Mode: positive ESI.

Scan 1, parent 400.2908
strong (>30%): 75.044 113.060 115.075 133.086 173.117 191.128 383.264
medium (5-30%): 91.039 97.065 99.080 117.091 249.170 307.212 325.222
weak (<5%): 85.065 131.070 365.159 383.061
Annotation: Assigned ions: 115.075 C6H11O2+, 75.044 C3H7O2+. [M+NH4]+ of C18H38O8; a weak lead is CC(O)COC(C)COCC(COCC(C)OC(C)CO)OCC(C)O or something close to it. (p = 0.50). RT = 5.0 min

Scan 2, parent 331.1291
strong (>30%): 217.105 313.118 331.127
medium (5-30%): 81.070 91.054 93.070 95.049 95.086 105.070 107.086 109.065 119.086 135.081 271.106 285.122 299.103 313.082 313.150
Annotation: The ion is C17H19N2O5+. A better scan would help confirm this. RT = 5.0 min

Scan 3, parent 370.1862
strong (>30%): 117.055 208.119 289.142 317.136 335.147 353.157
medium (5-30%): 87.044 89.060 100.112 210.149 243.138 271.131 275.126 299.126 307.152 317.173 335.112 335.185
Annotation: The ion is C18H28NO7+. A better scan would help confirm this. RT = 5.0 min

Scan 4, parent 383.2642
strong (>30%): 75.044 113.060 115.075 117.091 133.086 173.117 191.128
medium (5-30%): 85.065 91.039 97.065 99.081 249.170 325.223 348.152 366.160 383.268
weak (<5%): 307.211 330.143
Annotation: Assigned ions: 173.117 C9H17O3+, 115.075 C6H11O2+, 113.060 C6H9O2+, 75.044 C3H7O2+. Likely formula C18H38O8 ([M+H]+, ion C18H39O8+). (p = 0.87). RT = 5.1 min

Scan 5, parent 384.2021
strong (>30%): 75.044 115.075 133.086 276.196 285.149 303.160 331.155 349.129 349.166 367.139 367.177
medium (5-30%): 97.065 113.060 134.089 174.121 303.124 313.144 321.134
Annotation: Assigned ions: 331.155 C19H23O5+, 75.044 C3H7O2+. The ion is C19H30NO7+. (p = 1.00). RT = 5.1 min

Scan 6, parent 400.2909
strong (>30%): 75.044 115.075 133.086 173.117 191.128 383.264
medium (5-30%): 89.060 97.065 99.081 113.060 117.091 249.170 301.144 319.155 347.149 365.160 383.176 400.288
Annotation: [M+NH4]+ of C18H38O8; a weak lead is CC(O)COC(C)COCC(COCC(C)OC(C)CO)OCC(C)O or something close to it. (p = 0.50). RT = 5.2 min

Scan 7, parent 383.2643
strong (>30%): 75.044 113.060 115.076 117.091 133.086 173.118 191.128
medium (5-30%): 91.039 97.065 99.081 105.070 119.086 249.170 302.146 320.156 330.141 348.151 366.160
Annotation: Fragments: 173.118 C9H17O3+, 115.076 C6H11O2+, 113.060 C6H9O2+, 75.044 C3H7O2+. Likely formula C18H38O8 ([M+H]+, ion C18H39O8+). (p = 0.88). RT = 5.2 min

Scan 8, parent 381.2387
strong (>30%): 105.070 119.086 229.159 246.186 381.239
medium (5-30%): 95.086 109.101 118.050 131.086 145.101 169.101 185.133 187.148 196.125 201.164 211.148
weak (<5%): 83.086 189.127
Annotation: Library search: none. Tentative formulas, best first: C20H33N2O5+ (95% of fragment height). Under C20H33N2O5+: fragment formulas: 246.186 C16H24NO+, 119.086 C9H11+, 105.070 C8H9+. RT = 5.2 min

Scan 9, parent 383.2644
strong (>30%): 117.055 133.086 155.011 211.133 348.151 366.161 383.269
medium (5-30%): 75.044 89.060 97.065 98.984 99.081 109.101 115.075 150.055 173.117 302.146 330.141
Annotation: Likely formula C18H38O8 ([M+H]+, ion C18H39O8+). A better scan would help confirm this. (p = 0.84). RT = 5.3 min

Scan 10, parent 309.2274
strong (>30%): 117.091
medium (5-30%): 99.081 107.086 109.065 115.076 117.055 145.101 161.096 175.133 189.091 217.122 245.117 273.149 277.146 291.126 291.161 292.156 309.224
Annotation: Peaks explained: 175.133 C9H19O3+, 117.091 C6H13O2+, 117.055 C5H9O3+, 109.065 C7H9O+. Likely formula C15H32O6 ([M+H]+, ion C15H33O6+). (p = 0.77). RT = 5.3 min.
Chance of each structure for C15H32O6 [M+H]+: PPG (5), CC(O)COC(C)COC(C)COC(C)COC(C)CO, p=0.21; CC(O)COC(C)COCC(C)OCC(C)OCC(C)O, p=0.04; something else, p=0.75

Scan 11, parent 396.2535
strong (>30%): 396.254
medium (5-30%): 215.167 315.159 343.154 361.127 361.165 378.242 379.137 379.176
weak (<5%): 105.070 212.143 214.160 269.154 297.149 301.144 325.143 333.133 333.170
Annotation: The ion is C25H34NO3+. A better scan would help confirm this. RT = 5.5 min

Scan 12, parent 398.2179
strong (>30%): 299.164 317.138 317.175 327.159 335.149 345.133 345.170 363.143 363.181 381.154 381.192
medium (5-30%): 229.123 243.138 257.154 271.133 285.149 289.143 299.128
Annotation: Fragments: 363.181 C20H27O6+, 345.170 C20H25O5+, 335.149 C18H23O6+, 317.175 C19H25O4+, 317.138 C18H21O5+, 299.164 C19H23O3+. Likely formula C20H28O7 ([M+NH4]+, ion C20H32NO7+). (p = 0.95). RT = 5.6 min

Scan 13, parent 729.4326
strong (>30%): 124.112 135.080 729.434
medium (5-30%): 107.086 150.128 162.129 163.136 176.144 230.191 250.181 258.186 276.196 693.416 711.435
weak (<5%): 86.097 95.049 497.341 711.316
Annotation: Tentative composition C40H61N2O10+. (p = 0.56). RT = 5.6 min

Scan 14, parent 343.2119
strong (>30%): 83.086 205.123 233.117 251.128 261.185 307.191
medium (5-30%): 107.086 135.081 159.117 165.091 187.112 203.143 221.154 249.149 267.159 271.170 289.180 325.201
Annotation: Fragment formulas: 307.191 C18H27O4+, 261.185 C17H25O2+, 165.091 C10H13O2+, 83.086 C6H11+. Tentative composition C18H31O6+. (p = 0.81). RT = 5.6 min

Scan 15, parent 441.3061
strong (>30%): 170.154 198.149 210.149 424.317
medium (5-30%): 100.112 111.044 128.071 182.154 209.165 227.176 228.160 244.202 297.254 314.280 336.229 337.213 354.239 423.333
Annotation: The ion is C21H45O9+. A better scan would help confirm this. Some main peaks are unassigned, so the spectrum may be mixed. RT = 5.6 min

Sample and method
Source given for the study: Ocean Environmental Samples
MS platform: Q Exactive
Study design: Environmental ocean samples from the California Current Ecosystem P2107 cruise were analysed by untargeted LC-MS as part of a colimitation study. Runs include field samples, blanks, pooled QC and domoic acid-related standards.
Method: Q Exactive
Data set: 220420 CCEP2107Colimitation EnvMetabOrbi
Tags: Ocean
